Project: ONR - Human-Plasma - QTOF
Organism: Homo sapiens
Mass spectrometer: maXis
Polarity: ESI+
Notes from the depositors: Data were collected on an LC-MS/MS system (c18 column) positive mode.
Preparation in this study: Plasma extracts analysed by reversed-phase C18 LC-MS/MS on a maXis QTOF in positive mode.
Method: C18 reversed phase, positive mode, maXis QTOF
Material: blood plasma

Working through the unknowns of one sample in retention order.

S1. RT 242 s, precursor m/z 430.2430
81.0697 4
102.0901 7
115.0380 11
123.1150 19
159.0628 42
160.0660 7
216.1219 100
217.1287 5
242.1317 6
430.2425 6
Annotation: [M+H]+ of C21H35NO8, probably COC(=O)CCC(=O)OCCN1C(C)(C)CC(OC(=O)CCC(=O)OC)CC1(C)C. Class: Carboxylic acids and derivatives.
Annotated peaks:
- 430.2425 = precursor
- 216.1219 = C10H18NO4+
- 159.0628 = C7H11O4+
- 123.1150 = C9H15+
- 115.0380 = C5H7O3+
- 102.0901 = C5H12NO+
- 81.0697 = C6H9+
Structure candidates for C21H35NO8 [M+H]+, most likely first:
- COC(=O)CCC(=O)OCCN1C(C)(C)CC(OC(=O)CCC(=O)OC)CC1(C)C 78%
- other 22%

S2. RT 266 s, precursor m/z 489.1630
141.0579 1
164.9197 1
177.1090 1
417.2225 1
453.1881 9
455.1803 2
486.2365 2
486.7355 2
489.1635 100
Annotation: Tentative composition C24H31ClNaO7+. A better scan would help confirm this.
Annotated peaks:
- 489.1635 = precursor
- 453.1881 = C24H30NaO7+ loss of HCl
- 177.1090 = C8H17O4+

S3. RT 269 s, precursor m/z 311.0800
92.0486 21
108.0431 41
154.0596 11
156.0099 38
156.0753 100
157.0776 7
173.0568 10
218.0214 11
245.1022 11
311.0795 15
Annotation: [M+H]+ of C12H14N4O4S, probably Sulfadimethoxine, COc1cc(NS(=O)(=O)c2ccc(N)cc2)nc(OC)n1. Class: Benzene and substituted derivatives.
Annotated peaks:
- 311.0795 = precursor
- 245.1022 = C12H13N4O2+ loss of H2O2S
- 218.0214 = C6H8N3O4S+ loss of C6H7N
- 156.0753 = C6H10N3O2+
- 156.0099 = C6H6NO2S+
- 154.0596 = C6H8N3O2+
- 108.0431 = C6H6NO+
- 92.0486 = C6H6N+
Structure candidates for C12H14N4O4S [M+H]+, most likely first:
- Sulfadimethoxine, COc1cc(NS(=O)(=O)c2ccc(N)cc2)nc(OC)n1 79%
- sulphamoprine, COc1cc(OC)nc(NS(=O)(=O)c2ccc(N)cc2)n1 9%
- Sulfadoxine, COc1ncnc(NS(=O)(=O)c2ccc(N)cc2)c1OC 5%
- other 7%

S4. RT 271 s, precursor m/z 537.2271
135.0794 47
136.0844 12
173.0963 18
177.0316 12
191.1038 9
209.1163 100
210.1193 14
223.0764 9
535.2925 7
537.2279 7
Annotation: C26H37N2O8S+; most likely C26H36N2O8S as [M+H]+. No structure assigned.
Annotated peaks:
- 537.2279 = precursor
- 223.0764 = C12H15O2S+
- 209.1163 = C12H17O3+
- 191.1038 = C12H15O2+
- 135.0794 = C9H11O+
Structure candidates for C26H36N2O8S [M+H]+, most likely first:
- CC(C)(c1ccc(OCC(O)CO)cc1)c1ccc(OCC(O)CSCC(N)C(=O)NCC(=O)O)cc1 (in silico) 16%
- other 84%

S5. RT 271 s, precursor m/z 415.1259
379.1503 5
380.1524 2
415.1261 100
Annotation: Tentative composition C25H25ClNaS+. A better scan would help confirm this.

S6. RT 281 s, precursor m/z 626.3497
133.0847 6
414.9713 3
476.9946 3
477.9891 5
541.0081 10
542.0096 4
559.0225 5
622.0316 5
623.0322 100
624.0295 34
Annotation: Tentative composition C32H52NO11+. A better scan would help confirm this. Some main peaks are unassigned, so the spectrum may be mixed.

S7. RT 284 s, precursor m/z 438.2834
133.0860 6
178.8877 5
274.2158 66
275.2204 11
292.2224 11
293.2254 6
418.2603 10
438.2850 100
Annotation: Tentative composition C24H40NO6+.
Annotated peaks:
- 438.2850 = precursor
- 293.2254 = C22H29+
- 292.2224 = C18H30NO2+
- 274.2158 = C18H28NO+

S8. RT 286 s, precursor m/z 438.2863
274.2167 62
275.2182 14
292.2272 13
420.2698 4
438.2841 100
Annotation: Tentative composition C24H40NO6+.
Annotated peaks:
- 438.2841 = precursor
- 420.2698 = C24H38NO5+ loss of H2O
- 292.2272 = C18H30NO2+
- 274.2167 = C18H28NO+
